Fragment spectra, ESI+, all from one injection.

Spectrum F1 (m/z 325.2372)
strong (>30%): 135.117 [C10H15+] 233.190 [C16H25O+ (loss of C3H8O3)] 149.133 [C11H17+] 121.101 [C9H13+] 215.180 [C16H23+] 81.070 [C6H9+] 95.085 [C7H11+] 93.070 [C7H9+] 123.117 [C9H15+] 109.101 [C8H13+] 145.101 [C11H13+]
medium (5-30%): 205.196 [C15H25+] 159.117 [C12H15+] 107.085 [C8H11+] 147.117 [C11H15+] 173.132 [C13H17+] 133.102 [C10H13+] 131.086 [C10H11+] 307.208 119.085 [C9H11+] 137.133 [C10H17+] 265.196
-> Probably MG 16:3, C19H32O4, as [M+H]+. (p = 0.85). RT 972 s.

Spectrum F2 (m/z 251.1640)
strong (>30%): 195.102 [C11H15O3+ (loss of C4H8)] 251.164 [precursor]
medium (5-30%): 139.039 [C7H7O3+] 57.070 [C4H9+]
weak (<5%): 209.133
-> Tentatively 3,5-Di-Tert-Butyl-4-Hydroxybenzoic Acid, CC(C)(C)c1cc(C(=O)O)cc(C(C)(C)C)c1O (C15H22O3, [M+H]+). (p = 0.57). RT 1000 s.
Ranked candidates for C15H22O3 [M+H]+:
3,5-Di-Tert-Butyl-4-Hydroxybenzoic Acid, CC(C)(C)c1cc(C(=O)O)cc(C(C)(C)C)c1O (57%)
none of these (43%)

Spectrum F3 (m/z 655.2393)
strong (>30%): 508.247 [C33H34NO4+] 537.213
medium (5-30%): 509.232 568.250 534.226 [C34H32NO5+] 507.238 523.235 [C31H31N4O4+] 533.219 [C32H29N4O4+] 595.240 493.224 [C30H29N4O3+] 551.245 524.242 [C33H34NO5+] 477.228 508.185 [C30H26N3O5+] 502.198 503.210
weak (<5%): 508.154 [C34H22NO4+] 535.248 550.225 475.215 447.227 479.257
-> Ion formula probably C35H35N4O9+. This ion alone may not settle the call. (p = 0.50). RT 984 s.

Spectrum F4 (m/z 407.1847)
strong (>30%): 293.117 [C19H17O3+] 131.049 [C9H7O+] 105.033 [C7H5O+] 275.107 [C19H15O2+] 247.112 [C18H15O+] 205.101 [C16H13+]
medium (5-30%): 169.065 [C12H9O+] 229.101 [C18H13+] 197.060 [C13H9O2+] 173.060 [C11H9O2+] 91.054 [C7H7+] 257.096 [C19H13O+] 159.044 [C10H7O2+] 321.112 [C20H17O4+ (loss of C5H10O)] 231.117 [C18H15+] 233.096 [C17H13O+] 69.070 [C5H9+] 145.065 [C10H9O+] 187.075 [C12H11O2+] 215.086 [C17H11+] 141.070 [C11H9+] 215.071
-> Ion C25H27O5+, likely [M+H]+ of C25H26O5; structure open. (p = 0.77). RT 986 s.

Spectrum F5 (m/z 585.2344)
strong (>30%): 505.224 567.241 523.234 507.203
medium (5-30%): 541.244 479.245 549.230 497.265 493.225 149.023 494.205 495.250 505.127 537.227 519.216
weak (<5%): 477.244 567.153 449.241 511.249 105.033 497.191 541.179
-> Losses from the precursor: CO2 to 541.244. By mass alone: 149.023 C8H5O3+. RT 997 s.

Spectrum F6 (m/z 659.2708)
strong (>30%): 572.281 500.241 599.272 485.218 527.270 499.234 573.285 537.250 555.260 [C32H35N4O5+]
medium (5-30%): 404.197 [C24H26N3O3+] 528.272 [C31H36N4O4+•] 511.247 486.223 526.237 [C34H30N4O2+•] 600.276 541.244 538.254 581.259 571.274 556.264 501.245 512.253 [C31H34N3O4+]
-> Ion C35H39N4O9+, likely [M+H]+ of C35H38N4O9; structure open. A better scan would help confirm this. (p = 0.71). RT 991 s.

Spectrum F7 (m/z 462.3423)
strong (>30%): 104.107 [C5H14NO+] 462.342 [precursor]
medium (5-30%): 132.102 [C6H14NO2+]
weak (<5%): 86.096
-> Tentatively LDGCC 14:0, CCCCCCCCCCCCCC(=O)OCC(O)COC(OCC[N+](C)(C)C)C(=O)[O-] or a related isomer (C24H47NO7, [M+H]+). (p = 0.63). RT 976 s.
Ranked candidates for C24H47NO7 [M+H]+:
LDGCC 14:0, CCCCCCCCCCCCCC(=O)OCC(O)COC(OCC[N+](C)(C)C)C(=O)[O-] (63%)
none of these (37%)

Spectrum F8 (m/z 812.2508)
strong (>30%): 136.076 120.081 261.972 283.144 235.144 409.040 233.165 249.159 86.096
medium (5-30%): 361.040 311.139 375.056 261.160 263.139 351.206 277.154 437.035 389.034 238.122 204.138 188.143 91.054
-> By mass alone: 136.076 C8H10NO+, 120.081 C8H10N+, 91.054 C7H7+, 86.096 C5H12N+. Commonly read as 136.076 (tyrosine immonium), 120.081 (phenylalanine immonium), though other structures fit. RT 1004 s.

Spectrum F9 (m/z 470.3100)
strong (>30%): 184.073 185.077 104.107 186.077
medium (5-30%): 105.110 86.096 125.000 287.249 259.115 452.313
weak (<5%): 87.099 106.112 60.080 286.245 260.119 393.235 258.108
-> By mass alone: 104.107 C5H14NO+, 86.096 C5H12N+. Commonly read as 104.107 (choline), though other structures fit. RT 1005 s.

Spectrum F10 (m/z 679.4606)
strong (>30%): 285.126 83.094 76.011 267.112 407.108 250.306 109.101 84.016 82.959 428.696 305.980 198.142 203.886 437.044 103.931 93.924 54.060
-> Ion formula probably C33H68NaO12+. This ion alone may not settle the call. RT 1003 s.

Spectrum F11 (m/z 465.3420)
strong (>30%): 57.033 [C3H5O+] 115.075 [C6H11O2+] 59.049 [C3H7O+] 157.123 [C9H17O2+]
medium (5-30%): 81.070 [C6H9+] 99.080 [C6H11O+] 97.064 [C6H9O+] 117.092 [C6H13O2+] 429.289 147.081 [C10H11O+] 259.170 161.096 [C11H13O+] 119.086 [C9H11+] 277.934 255.070 109.102 [C8H13+] 165.092 389.211 121.101 [C9H13+] 231.771 149.097 [C10H13O+] 432.487
-> Ion C24H49O8+, likely [M+H]+ of C24H48O8; structure open. (p = 0.85). RT 1006 s.
Ranked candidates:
C=CCOCC(C)OCC(C)OCC(C)OCC(C)OCC(C)OCC(C)OCC(C)O as [M+H]+ (in silico) (16%)
PPG (8), CC(O)COC(C)COC(C)COC(C)COC(C)COC(C)COC(C)COC(C)CO as [M+H-H2O]+ (10%)
none of these (74%)

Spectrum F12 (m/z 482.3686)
strong (>30%): 57.033 [C3H5O+] 157.122 [C9H17O2+] 115.075 [C6H11O2+] 99.080 [C6H11O+] 59.049 [C3H7O+]
medium (5-30%): 81.070 [C6H9+] 117.091 [C6H13O2+] 97.065 [C6H9O+] 184.073 158.125 101.096 [C6H13O+] 104.107 75.044 [C3H7O2+] 116.079
weak (<5%): 69.070 404.189 87.080 139.049 213.161 58.037 96.135 361.801
-> Ion C24H52NO8+, likely [M+NH4]+ of C24H48O8; structure open. (p = 0.88). RT 1005 s.
Ranked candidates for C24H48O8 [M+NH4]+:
C=CCOCC(C)OCC(C)OCC(C)OCC(C)OCC(C)OCC(C)OCC(C)O (in silico) (22%)
none of these (78%)

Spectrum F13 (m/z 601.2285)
strong (>30%): 557.240 [C31H33N4O6+ (loss of CO2)] 521.218
medium (5-30%): 493.225 565.226 539.230 [C31H31N4O5+ (loss of CH2O3)] 513.250 [C30H33N4O4+ (loss of C2O4)] 558.243 495.240 [C30H31N4O3+] 439.214 500.205 519.202 583.238 522.223 557.170 457.224 [C27H29N4O3+] 484.208 460.212 [C28H30NO5+] 548.206 483.201 469.196 [C25H29N2O7+] 566.212 477.229 [C30H29N4O2+]
-> Ion C32H33N4O8+, likely [M+H]+ of C32H32N4O8; structure open. (p = 0.78). RT 969 s.

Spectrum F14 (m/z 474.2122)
strong (>30%): 252.014 [C10H6NO7+]
medium (5-30%): 95.085 [C7H11+] 109.101 [C8H13+] 123.117 [C9H15+] 137.132 [C10H17+] 81.070 [C6H9+] 191.180 [C14H23+] 135.117 [C10H15+] 149.133 [C11H17+] 394.200 [C24H28NO4+ (loss of CH4O4)] 121.101 [C9H13+] 107.085 [C8H11+] 189.164 [C14H21+] 208.025 [C9H6NO5+] 178.050 [C9H8NO3+] 119.086 [C9H11+] 220.025 410.202 366.211 176.035 [C9H6NO3+] 133.102 [C10H13+] 412.221
-> Ion C25H32NO8+, likely [M+H]+ of C25H31NO8; structure open. Likely class: Naphthopyrans. (p = 0.84). RT 970 s.

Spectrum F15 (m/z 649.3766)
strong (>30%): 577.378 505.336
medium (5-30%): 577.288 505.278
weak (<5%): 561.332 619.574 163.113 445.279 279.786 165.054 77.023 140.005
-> Ion formula C30H58NaO13+; adduct and structure open. This ion alone may not settle the call. RT 985 s.

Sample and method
Source given for the study: environmental samples
Acquired on: Q Exactive
Preparation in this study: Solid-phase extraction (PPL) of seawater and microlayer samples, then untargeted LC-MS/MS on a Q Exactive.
This injection: setting: seaspray mesocosm; material: total organic matter; extract: solid-phase extraction (PPL)
Study: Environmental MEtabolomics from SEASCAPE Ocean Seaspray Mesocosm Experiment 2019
